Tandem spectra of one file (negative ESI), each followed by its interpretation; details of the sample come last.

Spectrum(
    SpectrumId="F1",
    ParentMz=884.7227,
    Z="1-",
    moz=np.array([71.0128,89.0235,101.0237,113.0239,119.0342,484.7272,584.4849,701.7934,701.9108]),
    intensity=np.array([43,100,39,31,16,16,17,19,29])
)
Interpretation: Ion formula probably C51H98NO10-. tR 13.3 min.

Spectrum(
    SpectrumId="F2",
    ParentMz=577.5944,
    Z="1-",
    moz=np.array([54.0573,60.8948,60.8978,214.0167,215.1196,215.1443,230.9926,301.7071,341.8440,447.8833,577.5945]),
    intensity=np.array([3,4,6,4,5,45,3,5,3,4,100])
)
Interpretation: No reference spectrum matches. Ranked ion formulas (unconfirmed): C39H77O2- 0.33. tR 13.4 min.

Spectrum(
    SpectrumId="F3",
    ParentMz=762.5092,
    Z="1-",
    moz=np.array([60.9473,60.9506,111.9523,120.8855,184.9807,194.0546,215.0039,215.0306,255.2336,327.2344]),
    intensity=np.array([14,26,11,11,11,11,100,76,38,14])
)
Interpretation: Fragment formulas: 327.2344 C22H31O2-, 255.2336 C16H31O2-. Ion formula probably C43H73NO8P-. tR 14.4 min.

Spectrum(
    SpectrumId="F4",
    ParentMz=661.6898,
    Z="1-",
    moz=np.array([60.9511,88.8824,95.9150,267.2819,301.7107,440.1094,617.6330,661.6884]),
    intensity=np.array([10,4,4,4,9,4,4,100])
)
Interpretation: Likely inorganic or metal-containing ion. tR 14.5 min.

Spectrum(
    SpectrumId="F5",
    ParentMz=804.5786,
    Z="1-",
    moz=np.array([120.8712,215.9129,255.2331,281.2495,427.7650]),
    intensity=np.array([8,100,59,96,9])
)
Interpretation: Assigned ions: 281.2495 C18H33O2-, 255.2331 C16H31O2-. The ion is C43H83NO10P-. tR 14.7 min.

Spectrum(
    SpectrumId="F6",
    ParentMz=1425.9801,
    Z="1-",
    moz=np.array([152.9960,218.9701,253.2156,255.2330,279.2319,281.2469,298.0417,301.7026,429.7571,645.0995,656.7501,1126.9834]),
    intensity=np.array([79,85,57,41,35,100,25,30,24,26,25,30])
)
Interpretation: Fragment formulas: 255.2330 C16H31O2-, 218.9701 C6H4O7P-, 152.9960 C3H6O5P-. Ion formula probably C79H143O17P2-. tR 14.8 min.

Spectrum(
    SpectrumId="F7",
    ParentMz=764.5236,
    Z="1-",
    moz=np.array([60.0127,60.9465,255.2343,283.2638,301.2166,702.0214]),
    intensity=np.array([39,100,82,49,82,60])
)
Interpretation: Ion formula probably C43H75NO8P-. tR 15.1 min.

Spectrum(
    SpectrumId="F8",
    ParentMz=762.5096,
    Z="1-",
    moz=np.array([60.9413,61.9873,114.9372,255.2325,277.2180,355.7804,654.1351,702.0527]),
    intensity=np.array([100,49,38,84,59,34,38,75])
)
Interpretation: Ion formula probably C43H73NO8P-. Much of the strong signal is not assigned to this ion. tR 15.1 min.

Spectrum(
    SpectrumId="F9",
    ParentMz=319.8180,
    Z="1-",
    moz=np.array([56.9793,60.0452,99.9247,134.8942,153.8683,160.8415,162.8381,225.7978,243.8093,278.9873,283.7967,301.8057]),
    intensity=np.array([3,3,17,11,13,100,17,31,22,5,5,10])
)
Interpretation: Likely inorganic or metal-containing ion. tR 15.2 min.

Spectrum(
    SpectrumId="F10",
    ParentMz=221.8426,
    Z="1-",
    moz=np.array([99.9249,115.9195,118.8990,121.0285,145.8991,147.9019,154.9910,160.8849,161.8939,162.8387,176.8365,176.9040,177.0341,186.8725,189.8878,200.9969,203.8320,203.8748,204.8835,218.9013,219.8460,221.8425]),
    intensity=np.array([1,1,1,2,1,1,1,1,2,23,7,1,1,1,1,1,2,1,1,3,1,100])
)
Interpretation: Likely inorganic or metal-containing ion. tR 16.2 min.

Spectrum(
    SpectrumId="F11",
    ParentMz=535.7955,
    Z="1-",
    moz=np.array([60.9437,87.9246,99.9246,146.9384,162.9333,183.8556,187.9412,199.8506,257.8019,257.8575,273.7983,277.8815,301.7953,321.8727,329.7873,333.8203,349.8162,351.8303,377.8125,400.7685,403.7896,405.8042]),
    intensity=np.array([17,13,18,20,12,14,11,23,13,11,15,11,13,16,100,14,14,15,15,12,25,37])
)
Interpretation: Likely inorganic or metal-containing ion. tR 17.4 min.

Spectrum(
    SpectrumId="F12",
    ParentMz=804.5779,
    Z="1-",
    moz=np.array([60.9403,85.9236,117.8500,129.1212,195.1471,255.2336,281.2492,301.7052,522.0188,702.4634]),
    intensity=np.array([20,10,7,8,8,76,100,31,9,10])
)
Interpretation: Likely the lipid PC 34:1 (C42H82NO8P, [M+HCOO]-). This scan alone may not settle the call. tR 18.2 min.

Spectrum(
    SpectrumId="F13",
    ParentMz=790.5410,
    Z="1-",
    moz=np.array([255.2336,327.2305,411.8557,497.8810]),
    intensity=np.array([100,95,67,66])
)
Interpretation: Ion formula probably C45H77NO8P-. tR 18.3 min.

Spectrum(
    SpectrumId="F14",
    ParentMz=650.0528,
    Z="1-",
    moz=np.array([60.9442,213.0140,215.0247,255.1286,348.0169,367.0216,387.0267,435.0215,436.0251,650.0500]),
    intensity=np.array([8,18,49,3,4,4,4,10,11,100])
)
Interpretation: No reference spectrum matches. Ranked ion formulas (unconfirmed): C19H26NO20P2- 0.61. If right, neutral C19H27NO20P2, [M-H]-. If C19H26NO20P2-: fragment formulas: 367.0216 C8H17O12P2-, 215.0247 C5H13O5P2-. tR 19.2 min.

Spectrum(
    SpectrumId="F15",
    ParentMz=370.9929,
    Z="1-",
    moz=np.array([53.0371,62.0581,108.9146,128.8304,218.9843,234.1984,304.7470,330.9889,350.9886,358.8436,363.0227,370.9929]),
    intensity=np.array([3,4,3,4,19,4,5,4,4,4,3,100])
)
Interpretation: Likely inorganic or metal-containing ion. tR 19.2 min.

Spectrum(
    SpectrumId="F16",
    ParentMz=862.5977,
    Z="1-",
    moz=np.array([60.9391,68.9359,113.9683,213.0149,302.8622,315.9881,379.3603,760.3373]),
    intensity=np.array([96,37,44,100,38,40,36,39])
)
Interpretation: Main product ions: 379.3603 C25H47O2-, 315.9881 C10H7NO9P-. Ion formula probably C49H85NO9P-. The spectrum may be mixed. tR 19.5 min.

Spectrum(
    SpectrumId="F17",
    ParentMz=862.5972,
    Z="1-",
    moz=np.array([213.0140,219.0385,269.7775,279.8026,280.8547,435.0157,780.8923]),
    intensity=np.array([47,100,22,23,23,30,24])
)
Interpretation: Ion formula probably C49H85NO9P-. The spectrum may be mixed. tR 20.0 min.

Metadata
Organism: Danio rerio
Mass spectrometer: Thermo Q Exactive HF-X Orbitrap
Material: muscle
Method: reversed phase C18, positive/negative switching, lipidomics
Time: 4 weeks
Genotype: wild type
Sample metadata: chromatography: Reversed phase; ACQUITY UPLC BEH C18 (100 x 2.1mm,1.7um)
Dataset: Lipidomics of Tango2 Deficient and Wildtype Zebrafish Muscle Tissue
